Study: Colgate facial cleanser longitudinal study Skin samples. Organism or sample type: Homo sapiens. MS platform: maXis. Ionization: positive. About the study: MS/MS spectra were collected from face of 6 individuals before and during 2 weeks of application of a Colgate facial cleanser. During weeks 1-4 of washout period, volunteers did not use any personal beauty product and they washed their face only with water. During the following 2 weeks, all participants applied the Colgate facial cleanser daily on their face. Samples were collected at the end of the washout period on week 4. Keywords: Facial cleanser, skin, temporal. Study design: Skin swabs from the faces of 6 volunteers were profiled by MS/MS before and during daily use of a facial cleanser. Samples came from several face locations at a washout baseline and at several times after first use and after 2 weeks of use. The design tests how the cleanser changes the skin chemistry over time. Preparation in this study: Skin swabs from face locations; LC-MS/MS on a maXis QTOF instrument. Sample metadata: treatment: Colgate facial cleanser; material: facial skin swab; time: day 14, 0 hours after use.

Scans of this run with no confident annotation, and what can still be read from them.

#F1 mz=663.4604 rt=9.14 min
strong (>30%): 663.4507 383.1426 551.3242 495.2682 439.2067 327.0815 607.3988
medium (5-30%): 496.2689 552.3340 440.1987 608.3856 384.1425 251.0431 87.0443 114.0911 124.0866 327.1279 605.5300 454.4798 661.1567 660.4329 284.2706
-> Losses from the precursor: C4H8 to 607.3988. Small ions: 87.0443 C4H7O2+. No confident formula. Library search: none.

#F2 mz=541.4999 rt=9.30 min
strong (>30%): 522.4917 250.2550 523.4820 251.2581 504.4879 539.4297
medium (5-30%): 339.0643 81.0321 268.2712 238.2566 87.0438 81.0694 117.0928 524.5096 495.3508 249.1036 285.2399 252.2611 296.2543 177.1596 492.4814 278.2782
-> Tentative composition C33H66NO4+. What was isolated is the M+1 isotope of that ion.

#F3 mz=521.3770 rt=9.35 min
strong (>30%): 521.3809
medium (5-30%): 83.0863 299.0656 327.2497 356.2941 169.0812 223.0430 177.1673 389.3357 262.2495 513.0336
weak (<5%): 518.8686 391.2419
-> Losses from the precursor: C5H8O4 to 389.3357. Small ions: 83.0863 C6H11+. No confident formula. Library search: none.

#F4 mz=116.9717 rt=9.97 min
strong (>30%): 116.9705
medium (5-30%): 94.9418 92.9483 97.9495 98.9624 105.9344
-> Tentative composition C2H3ClNaO2+.
